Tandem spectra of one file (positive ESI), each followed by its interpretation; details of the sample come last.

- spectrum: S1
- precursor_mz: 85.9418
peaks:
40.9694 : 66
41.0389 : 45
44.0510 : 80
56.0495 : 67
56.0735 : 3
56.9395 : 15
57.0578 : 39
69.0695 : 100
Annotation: Unknown.

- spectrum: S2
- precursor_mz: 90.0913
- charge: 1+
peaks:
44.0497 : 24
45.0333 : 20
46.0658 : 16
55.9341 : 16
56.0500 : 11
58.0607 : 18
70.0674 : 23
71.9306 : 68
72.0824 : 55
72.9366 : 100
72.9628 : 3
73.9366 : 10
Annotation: Composition C4H12NO+; not identified further. Much of the strong signal is not assigned to this ion.

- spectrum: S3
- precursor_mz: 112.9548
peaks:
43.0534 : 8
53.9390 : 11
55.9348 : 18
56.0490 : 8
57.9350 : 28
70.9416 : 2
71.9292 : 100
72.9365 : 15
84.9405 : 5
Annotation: Reads as inorganic or metal-containing ion.

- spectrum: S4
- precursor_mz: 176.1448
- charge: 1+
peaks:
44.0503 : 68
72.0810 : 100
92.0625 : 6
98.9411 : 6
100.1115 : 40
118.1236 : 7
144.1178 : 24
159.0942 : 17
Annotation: Losses from the precursor: CH4O to 144.1178. Small ions: 100.1115 C6H14N+, 72.0810 C4H10N+.

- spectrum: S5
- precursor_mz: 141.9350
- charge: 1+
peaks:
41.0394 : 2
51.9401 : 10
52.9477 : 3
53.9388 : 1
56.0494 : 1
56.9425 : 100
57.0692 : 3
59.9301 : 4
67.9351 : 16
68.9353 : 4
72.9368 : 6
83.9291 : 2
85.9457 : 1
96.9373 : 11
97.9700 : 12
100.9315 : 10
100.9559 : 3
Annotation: Reads as inorganic or metal-containing ion.

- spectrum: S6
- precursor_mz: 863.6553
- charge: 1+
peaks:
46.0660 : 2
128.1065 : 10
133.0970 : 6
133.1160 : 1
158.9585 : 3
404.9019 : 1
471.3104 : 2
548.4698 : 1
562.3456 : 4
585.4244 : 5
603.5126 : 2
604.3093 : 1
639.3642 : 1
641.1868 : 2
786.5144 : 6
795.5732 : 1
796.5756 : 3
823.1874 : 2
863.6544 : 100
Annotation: Small ions: 133.0970 C5H13N2O2+, 128.1065 C7H14NO+.

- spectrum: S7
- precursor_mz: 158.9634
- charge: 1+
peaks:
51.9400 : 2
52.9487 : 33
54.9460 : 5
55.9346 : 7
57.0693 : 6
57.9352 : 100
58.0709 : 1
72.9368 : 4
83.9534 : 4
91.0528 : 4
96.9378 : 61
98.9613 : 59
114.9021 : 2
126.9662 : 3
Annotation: Reads as inorganic or metal-containing ion.

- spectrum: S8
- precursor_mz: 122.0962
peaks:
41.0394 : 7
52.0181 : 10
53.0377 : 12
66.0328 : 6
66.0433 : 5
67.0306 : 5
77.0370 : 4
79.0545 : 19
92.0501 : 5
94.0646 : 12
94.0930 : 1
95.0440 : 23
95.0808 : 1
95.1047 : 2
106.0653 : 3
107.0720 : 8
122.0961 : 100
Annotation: Composition C8H12N+; not identified further.
Peak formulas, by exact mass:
41.0394: C3H5+ (loss of C5H7N)
52.0181: C3H2N+ (loss of C5H10)
53.0377: C4H5+ (loss of C4H7N)
66.0328: C4H4N+ (loss of C4H8)
79.0545: C6H7+ (loss of C2H5N)
92.0501: C6H6N+ (loss of C2H6)
94.0646: C6H8N+ (loss of C2H4)
106.0653: C7H8N+ (loss of CH4)
107.0720: C7H9N+•
122.0961: C8H12N+ (precursor)

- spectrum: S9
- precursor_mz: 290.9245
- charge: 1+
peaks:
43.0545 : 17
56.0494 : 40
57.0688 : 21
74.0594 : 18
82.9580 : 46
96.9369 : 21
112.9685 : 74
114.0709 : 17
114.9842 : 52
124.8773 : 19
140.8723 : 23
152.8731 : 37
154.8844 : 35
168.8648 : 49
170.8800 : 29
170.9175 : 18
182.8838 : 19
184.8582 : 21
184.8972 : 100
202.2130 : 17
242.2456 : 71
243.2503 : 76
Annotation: Small ions: 56.0494 C3H6N+, 43.0545 C3H7+.

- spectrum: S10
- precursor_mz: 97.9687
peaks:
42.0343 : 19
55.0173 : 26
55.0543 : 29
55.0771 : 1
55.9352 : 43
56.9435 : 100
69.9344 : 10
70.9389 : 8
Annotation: Reads as inorganic or metal-containing ion.

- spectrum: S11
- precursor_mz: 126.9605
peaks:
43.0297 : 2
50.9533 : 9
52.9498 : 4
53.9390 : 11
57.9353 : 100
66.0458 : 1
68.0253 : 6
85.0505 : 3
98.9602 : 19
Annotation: Reads as inorganic or metal-containing ion.

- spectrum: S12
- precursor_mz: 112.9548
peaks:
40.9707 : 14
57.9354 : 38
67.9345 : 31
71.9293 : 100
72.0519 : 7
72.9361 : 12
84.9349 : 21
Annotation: Reads as inorganic or metal-containing ion.

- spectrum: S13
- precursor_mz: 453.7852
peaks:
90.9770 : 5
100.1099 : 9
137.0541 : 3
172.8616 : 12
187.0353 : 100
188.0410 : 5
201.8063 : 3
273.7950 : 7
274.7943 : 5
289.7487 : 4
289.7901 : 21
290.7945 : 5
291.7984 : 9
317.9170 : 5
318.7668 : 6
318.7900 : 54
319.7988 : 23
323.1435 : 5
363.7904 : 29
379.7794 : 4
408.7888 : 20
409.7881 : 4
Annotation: Reads as inorganic or metal-containing ion.

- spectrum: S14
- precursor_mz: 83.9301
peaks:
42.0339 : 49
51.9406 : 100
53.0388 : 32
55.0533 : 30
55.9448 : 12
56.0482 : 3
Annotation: Unknown.

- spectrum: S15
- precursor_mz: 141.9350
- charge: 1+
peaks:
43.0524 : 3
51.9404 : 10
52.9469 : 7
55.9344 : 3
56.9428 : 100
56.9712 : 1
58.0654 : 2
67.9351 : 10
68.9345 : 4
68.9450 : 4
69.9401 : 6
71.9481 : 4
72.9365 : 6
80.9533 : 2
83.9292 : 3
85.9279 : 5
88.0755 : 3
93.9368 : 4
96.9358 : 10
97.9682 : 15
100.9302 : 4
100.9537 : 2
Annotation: Reads as inorganic or metal-containing ion.

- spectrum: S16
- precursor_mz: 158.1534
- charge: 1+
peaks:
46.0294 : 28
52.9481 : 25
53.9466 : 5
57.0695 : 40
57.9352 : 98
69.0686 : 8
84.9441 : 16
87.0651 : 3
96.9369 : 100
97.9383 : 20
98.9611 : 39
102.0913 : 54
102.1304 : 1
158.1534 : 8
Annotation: Ion C9H20NO+, likely [M+H]+ of C9H19NO; structure open. Much of the strong signal is not assigned to this ion.

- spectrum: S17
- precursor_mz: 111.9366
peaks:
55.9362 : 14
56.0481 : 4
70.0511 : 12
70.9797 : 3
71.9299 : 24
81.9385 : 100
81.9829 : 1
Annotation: Reads as inorganic or metal-containing ion.

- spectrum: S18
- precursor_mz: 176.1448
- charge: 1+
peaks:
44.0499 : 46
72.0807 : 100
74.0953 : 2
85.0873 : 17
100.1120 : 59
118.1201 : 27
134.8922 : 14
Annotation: Small ions: 100.1120 C6H14N+, 72.0807 C4H10N+.

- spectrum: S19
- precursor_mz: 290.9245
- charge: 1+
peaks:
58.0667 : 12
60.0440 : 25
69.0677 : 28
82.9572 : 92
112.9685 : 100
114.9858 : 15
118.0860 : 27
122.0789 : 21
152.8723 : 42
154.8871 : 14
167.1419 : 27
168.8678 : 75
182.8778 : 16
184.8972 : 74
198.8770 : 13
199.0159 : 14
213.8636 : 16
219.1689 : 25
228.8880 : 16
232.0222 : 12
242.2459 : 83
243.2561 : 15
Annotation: Small ions: 60.0440 C2H6NO+.

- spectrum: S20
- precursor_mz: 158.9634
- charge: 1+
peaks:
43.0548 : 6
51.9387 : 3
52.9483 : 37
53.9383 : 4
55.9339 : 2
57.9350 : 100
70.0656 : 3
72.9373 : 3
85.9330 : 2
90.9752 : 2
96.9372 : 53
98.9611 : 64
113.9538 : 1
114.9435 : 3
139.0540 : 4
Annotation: Reads as inorganic or metal-containing ion.

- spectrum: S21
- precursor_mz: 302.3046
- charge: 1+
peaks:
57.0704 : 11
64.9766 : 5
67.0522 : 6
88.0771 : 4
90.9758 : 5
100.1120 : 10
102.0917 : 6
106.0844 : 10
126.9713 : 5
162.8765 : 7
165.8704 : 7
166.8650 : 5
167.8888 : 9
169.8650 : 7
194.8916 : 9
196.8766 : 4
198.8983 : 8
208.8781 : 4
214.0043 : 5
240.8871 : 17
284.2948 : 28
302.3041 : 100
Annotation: Ion formula probably C18H40NO2+.

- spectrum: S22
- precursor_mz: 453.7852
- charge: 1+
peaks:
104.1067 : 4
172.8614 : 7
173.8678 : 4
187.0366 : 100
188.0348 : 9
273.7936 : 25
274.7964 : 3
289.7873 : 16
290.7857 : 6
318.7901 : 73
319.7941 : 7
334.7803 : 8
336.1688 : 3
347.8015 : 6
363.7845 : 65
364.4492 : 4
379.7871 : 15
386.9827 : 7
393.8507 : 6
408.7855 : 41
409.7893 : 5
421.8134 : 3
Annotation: Reads as inorganic or metal-containing ion.

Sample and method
Organism or sample type: Homo sapiens
Acquired on: 6545 Q-TOF LC/MS
Study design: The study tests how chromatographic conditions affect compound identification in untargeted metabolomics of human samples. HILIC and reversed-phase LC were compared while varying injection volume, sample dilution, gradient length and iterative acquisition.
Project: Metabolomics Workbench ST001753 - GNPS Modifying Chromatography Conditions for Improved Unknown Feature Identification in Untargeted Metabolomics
